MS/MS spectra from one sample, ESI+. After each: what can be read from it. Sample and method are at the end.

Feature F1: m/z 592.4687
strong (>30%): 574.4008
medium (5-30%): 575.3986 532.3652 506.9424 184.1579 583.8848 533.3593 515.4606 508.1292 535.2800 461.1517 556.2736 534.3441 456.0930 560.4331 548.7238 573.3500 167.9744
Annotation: Ion formula C32H67NO6P+; adduct and structure open. This scan alone may not settle the call. Much of the strong signal is not assigned to this ion. Eluted at 878 s.

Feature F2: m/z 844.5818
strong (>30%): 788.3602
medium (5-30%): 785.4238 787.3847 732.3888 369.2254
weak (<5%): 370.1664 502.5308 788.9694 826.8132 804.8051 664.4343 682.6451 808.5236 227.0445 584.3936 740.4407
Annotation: Tentative composition C49H83NO8P+. This scan alone may not settle the call. Much of the strong signal is not assigned to this ion. Eluted at 845 s.

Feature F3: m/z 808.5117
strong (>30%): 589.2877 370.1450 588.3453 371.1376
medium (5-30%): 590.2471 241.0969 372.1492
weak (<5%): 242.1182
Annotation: Tentative composition C48H69N3NaO6+. The selected precursor is its M+2 isotope peak. Eluted at 848 s.

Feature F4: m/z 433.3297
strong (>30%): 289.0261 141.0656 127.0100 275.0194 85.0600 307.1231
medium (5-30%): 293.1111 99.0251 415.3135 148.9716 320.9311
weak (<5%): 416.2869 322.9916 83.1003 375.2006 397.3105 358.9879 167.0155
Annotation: Tentative composition C27H45O4+. This scan alone may not settle the call. Much of the strong signal is not assigned to this ion. Eluted at 859 s.

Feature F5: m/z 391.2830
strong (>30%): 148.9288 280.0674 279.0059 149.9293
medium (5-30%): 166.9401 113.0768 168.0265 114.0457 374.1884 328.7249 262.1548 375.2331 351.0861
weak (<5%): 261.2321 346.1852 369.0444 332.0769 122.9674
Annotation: Tentative composition C24H39O4+. Much of the strong signal is not assigned to this ion. Eluted at 873 s.

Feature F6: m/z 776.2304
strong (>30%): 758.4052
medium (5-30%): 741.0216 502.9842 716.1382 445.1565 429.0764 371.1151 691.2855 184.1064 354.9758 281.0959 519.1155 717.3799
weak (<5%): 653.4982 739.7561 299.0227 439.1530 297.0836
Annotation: Likely siloxane background ion. This scan alone may not settle the call. Eluted at 836 s.

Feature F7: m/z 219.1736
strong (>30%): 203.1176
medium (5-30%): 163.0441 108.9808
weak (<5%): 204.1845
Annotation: Ion formula C15H23O+; adduct and structure open. This scan alone may not settle the call. Much of the strong signal is not assigned to this ion. Eluted at 851 s.

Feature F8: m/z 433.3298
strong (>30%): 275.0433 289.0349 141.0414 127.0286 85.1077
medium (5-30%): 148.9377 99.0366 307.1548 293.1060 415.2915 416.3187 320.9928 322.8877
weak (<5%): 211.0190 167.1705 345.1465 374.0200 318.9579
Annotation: Tentative composition C27H45O4+. This scan alone may not settle the call. Much of the strong signal is not assigned to this ion. Eluted at 881 s.

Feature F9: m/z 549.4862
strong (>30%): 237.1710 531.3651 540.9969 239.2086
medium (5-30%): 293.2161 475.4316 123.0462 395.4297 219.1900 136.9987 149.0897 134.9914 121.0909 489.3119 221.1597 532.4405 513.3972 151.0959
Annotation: Ion formula C35H65O4+; adduct and structure open. This scan alone may not settle the call. Much of the strong signal is not assigned to this ion. Eluted at 879 s.

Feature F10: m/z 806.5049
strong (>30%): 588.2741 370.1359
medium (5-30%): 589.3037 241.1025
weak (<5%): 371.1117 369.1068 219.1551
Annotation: Tentative composition C48H69N3NaO6+. This scan alone may not settle the call. Eluted at 851 s.

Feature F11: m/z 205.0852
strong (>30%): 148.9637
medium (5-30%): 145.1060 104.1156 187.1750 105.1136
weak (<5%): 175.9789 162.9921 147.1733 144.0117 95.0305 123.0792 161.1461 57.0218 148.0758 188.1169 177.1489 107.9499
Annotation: Tentative composition C12H13O3+. This scan alone may not settle the call. Much of the strong signal is not assigned to this ion. Eluted at 865 s.

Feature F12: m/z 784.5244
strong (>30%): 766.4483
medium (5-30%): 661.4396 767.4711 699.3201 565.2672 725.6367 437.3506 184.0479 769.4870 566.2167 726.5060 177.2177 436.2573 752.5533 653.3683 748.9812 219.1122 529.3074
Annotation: Tentative composition C48H70N3O6+. This ion alone may not settle the call. Much of the strong signal is not assigned to this ion. Eluted at 846 s.

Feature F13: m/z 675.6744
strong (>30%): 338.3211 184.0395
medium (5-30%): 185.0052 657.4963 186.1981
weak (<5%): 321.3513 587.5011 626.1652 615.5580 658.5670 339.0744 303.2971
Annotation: Ion formula C44H87N2O2+; adduct and structure open. This scan alone may not settle the call. Eluted at 832 s.

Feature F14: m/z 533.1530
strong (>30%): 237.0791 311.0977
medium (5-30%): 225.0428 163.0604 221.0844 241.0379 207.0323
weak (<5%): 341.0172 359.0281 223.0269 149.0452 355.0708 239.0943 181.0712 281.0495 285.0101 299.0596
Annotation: Tentative formulas, best first: C20H29N4O11S+ (100% of fragment height). Eluted at 858 s.

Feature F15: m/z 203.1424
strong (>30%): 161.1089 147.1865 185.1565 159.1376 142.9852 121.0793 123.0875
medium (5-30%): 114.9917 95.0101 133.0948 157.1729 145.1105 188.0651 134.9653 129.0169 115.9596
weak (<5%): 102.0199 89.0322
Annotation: Tentative composition C14H19O+. Possibly formed in the source. Much of the strong signal is not assigned to this ion. Eluted at 849 s.

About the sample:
MS platform: LTQ Velos ETD
Run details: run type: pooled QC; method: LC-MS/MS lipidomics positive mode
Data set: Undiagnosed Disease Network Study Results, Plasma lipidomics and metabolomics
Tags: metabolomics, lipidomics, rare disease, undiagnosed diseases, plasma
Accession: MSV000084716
